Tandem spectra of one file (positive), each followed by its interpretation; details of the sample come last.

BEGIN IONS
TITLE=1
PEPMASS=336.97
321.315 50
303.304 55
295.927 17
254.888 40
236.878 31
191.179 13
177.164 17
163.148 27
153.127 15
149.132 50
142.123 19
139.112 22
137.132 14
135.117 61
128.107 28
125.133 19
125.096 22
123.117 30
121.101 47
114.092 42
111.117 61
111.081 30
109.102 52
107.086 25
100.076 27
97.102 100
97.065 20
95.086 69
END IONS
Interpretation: By mass alone: 135.117 C10H15+, 125.133 C9H17+, 125.096 C8H13O+, 123.117 C9H15+, 121.101 C9H13+, 114.092 C6H12NO+, 111.117 C8H15+, 111.081 C7H11O+, 109.102 C8H13+, 107.086 C8H11+, 100.076 C5H10NO+, 97.102 C7H13+, 97.065 C6H9O+, 95.086 C7H11+. No formula scored well. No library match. Eluted at 1123 s.

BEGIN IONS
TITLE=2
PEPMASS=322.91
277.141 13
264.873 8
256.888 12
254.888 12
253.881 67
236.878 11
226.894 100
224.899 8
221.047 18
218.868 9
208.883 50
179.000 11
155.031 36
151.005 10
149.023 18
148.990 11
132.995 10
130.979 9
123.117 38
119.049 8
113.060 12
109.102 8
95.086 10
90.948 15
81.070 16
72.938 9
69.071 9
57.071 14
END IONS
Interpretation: By mass alone: 113.060 C6H9O2+, 109.102 C8H13+, 95.086 C7H11+, 81.070 C6H9+, 69.071 C5H9+. No formula scored well. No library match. Eluted at 1123 s.

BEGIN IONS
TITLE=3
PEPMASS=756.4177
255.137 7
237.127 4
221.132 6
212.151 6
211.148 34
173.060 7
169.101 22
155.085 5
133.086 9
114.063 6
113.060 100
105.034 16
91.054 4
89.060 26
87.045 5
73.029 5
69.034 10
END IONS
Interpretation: By mass alone: 133.086 C6H13O3+, 113.060 C6H9O2+, 89.060 C4H9O2+, 87.045 C4H7O2+, 69.034 C4H5O+. No formula scored well. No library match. Eluted at 1123 s.

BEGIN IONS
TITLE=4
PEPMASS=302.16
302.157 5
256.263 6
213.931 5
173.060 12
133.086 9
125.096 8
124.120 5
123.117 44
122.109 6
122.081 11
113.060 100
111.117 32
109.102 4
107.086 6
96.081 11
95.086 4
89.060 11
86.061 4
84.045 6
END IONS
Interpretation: By mass alone: 125.096 C8H13O+, 123.117 C9H15+, 122.081 C4H12NO3+, 113.060 C6H9O2+, 111.117 C8H15+, 107.086 C8H11+, 96.081 C6H10N+, 89.060 C4H9O2+, 84.045 C4H6NO+. No formula scored well. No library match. Eluted at 1124 s.

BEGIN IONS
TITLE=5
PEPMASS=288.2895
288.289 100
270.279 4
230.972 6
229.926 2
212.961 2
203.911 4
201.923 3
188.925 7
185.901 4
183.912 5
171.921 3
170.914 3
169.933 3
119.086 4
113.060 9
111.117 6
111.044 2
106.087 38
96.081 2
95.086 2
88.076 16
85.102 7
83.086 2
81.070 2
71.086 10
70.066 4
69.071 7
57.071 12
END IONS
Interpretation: By mass alone: 106.087 C4H12NO2+, 88.076 C4H10NO+, 85.102 C6H13+, 83.086 C6H11+, 81.070 C6H9+, 71.086 C5H11+, 70.066 C4H8N+, 69.071 C5H9+, 57.071 C4H9+. No formula scored well. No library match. Eluted at 1124 s.

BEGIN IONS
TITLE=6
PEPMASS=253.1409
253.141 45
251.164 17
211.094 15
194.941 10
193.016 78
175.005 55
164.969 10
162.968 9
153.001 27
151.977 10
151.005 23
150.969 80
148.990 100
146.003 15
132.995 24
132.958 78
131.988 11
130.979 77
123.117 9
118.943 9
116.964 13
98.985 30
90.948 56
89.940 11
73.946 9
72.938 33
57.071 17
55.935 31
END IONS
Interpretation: By mass alone: 123.117 C9H15+, 57.071 C4H9+. No formula scored well. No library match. Eluted at 1125 s.

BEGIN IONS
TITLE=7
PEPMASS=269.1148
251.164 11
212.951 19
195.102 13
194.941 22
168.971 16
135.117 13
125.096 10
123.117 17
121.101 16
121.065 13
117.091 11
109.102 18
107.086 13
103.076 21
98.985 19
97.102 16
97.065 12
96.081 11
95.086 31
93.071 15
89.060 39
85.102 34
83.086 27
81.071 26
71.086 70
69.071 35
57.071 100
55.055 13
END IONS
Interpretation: By mass alone: 135.117 C10H15+, 125.096 C8H13O+, 123.117 C9H15+, 121.101 C9H13+, 121.065 C8H9O+, 117.091 C6H13O2+, 109.102 C8H13+, 107.086 C8H11+, 103.076 C5H11O2+, 97.102 C7H13+, 97.065 C6H9O+, 96.081 C6H10N+, 95.086 C7H11+, 93.071 C7H9+, 89.060 C4H9O2+, 85.102 C6H13+, 83.086 C6H11+, 81.071 C6H9+, 71.086 C5H11+, 69.071 C5H9+, 55.055 C4H7+. No formula scored well. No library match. Eluted at 1125 s.

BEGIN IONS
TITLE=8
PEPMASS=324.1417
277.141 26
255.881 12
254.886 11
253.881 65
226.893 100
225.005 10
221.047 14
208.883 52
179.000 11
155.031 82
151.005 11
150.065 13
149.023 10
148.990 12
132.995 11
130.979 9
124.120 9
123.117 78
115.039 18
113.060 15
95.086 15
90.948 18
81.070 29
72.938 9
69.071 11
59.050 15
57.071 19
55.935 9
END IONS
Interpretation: By mass alone: 123.117 C9H15+, 115.039 C5H7O3+, 113.060 C6H9O2+, 95.086 C7H11+, 81.070 C6H9+, 69.071 C5H9+, 59.050 C3H7O+, 57.071 C4H9+. No formula scored well. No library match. Eluted at 1125 s.

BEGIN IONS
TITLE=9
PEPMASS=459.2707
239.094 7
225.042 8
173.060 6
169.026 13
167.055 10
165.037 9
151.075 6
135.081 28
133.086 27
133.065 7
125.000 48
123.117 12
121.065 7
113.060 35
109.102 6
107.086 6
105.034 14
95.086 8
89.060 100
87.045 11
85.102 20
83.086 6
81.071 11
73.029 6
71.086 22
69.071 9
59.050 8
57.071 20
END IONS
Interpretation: By mass alone: 123.117 C9H15+, 121.065 C8H9O+, 113.060 C6H9O2+, 109.102 C8H13+, 107.086 C8H11+, 95.086 C7H11+, 89.060 C4H9O2+, 87.045 C4H7O2+, 85.102 C6H13+, 83.086 C6H11+, 81.071 C6H9+, 73.029 C3H5O2+, 71.086 C5H11+, 69.071 C5H9+, 59.050 C3H7O+. No formula scored well. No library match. Eluted at 1125 s.

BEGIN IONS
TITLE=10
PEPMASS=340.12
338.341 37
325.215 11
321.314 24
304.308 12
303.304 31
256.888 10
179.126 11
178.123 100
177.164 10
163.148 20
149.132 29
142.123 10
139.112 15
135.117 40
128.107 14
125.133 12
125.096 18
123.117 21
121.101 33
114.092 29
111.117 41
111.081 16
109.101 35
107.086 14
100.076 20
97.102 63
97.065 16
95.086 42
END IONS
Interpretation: By mass alone: 135.117 C10H15+, 128.107 C7H14NO+, 125.133 C9H17+, 125.096 C8H13O+, 123.117 C9H15+, 121.101 C9H13+, 114.092 C6H12NO+, 111.117 C8H15+, 111.081 C7H11O+, 109.101 C8H13+, 107.086 C8H11+, 100.076 C5H10NO+, 97.102 C7H13+, 97.065 C6H9O+, 95.086 C7H11+. No formula scored well. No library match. Eluted at 1125 s.

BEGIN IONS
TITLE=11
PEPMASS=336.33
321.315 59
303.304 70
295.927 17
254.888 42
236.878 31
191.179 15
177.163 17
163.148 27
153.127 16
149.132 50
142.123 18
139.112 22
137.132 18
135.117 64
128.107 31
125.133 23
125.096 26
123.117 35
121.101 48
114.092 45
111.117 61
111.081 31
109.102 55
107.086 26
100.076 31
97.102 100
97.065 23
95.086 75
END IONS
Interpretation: By mass alone: 135.117 C10H15+, 125.133 C9H17+, 125.096 C8H13O+, 123.117 C9H15+, 121.101 C9H13+, 114.092 C6H12NO+, 111.117 C8H15+, 111.081 C7H11O+, 109.102 C8H13+, 107.086 C8H11+, 100.076 C5H10NO+, 97.102 C7H13+, 97.065 C6H9O+, 95.086 C7H11+. No formula scored well. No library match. Eluted at 1125 s.

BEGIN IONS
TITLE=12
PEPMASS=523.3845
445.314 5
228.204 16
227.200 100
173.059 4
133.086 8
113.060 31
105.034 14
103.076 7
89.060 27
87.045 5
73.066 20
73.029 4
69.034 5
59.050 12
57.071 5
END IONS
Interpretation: By mass alone: 133.086 C6H13O3+, 113.060 C6H9O2+, 103.076 C5H11O2+, 89.060 C4H9O2+, 87.045 C4H7O2+, 73.066 C4H9O+, 59.050 C3H7O+. No formula scored well. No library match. Eluted at 1126 s.

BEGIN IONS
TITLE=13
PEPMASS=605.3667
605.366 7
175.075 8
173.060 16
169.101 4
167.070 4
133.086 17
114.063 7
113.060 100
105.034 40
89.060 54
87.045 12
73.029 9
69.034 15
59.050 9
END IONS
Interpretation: By mass alone: 113.060 C6H9O2+, 89.060 C4H9O2+, 87.045 C4H7O2+, 73.029 C3H5O2+, 69.034 C4H5O+, 59.050 C3H7O+. No formula scored well. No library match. Eluted at 1126 s.

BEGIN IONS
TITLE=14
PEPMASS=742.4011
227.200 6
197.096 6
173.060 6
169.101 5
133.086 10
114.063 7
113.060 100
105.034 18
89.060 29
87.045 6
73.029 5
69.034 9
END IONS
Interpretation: By mass alone: 113.060 C6H9O2+, 89.060 C4H9O2+, 87.045 C4H7O2+, 69.034 C4H5O+. No formula scored well. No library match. Eluted at 1126 s.

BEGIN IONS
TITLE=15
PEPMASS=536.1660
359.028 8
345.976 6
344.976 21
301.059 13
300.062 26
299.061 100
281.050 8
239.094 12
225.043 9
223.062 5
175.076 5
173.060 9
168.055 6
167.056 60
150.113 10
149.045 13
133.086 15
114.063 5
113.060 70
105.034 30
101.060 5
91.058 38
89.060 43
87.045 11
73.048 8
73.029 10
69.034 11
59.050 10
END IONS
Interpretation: By mass alone: 150.113 C6H16NO3+, 149.045 C5H9O5+, 133.086 C6H13O3+, 113.060 C6H9O2+, 89.060 C4H9O2+, 87.045 C4H7O2+, 73.029 C3H5O2+, 69.034 C4H5O+, 59.050 C3H7O+. No formula scored well. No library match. Eluted at 1127 s.

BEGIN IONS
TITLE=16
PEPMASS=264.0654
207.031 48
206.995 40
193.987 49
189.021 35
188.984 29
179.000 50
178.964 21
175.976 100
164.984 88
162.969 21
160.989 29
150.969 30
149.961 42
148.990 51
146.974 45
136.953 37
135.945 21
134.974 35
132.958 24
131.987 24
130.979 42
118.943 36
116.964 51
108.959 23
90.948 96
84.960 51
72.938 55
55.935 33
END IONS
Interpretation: Probably not a sample metabolite as such: iron adduct ion, FeC10H19NO2Na+. Estimated probability 0.88. Eluted at 1127 s.

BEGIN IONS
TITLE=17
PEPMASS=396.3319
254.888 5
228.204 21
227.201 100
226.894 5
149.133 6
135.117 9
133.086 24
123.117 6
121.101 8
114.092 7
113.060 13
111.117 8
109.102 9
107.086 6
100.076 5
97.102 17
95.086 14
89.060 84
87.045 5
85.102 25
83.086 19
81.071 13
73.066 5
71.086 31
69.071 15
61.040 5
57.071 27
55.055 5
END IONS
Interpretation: By mass alone: 149.133 C11H17+, 135.117 C10H15+, 133.086 C6H13O3+, 123.117 C9H15+, 121.101 C9H13+, 114.092 C6H12NO+, 113.060 C6H9O2+, 111.117 C8H15+, 109.102 C8H13+, 107.086 C8H11+, 100.076 C5H10NO+, 97.102 C7H13+, 95.086 C7H11+, 89.060 C4H9O2+, 87.045 C4H7O2+, 85.102 C6H13+, 83.086 C6H11+, 81.071 C6H9+, 73.066 C4H9O+, 71.086 C5H11+, 69.071 C5H9+. No formula scored well. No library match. Eluted at 1127 s.

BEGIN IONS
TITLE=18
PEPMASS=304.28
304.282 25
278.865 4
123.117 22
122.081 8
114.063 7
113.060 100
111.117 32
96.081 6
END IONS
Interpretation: By mass alone: 96.081 C6H10N+. No formula scored well. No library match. Eluted at 1127 s.

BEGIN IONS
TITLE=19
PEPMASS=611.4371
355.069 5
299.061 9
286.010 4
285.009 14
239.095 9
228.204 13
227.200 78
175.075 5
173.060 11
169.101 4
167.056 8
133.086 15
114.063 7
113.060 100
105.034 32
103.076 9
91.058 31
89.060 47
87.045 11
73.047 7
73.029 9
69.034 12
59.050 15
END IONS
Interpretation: By mass alone: 133.086 C6H13O3+, 113.060 C6H9O2+, 103.076 C5H11O2+, 89.060 C4H9O2+, 87.045 C4H7O2+, 73.029 C3H5O2+, 69.034 C4H5O+, 59.050 C3H7O+. No formula scored well. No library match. Eluted at 1128 s.

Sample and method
Species: Theonella swinhoei
Instrument: Q Exactive
Study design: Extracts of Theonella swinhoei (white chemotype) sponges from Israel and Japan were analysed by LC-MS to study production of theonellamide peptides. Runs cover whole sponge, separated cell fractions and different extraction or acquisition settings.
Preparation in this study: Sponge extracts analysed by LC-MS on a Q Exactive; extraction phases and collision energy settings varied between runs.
Study: Theonella swinhoei (white chemotype)
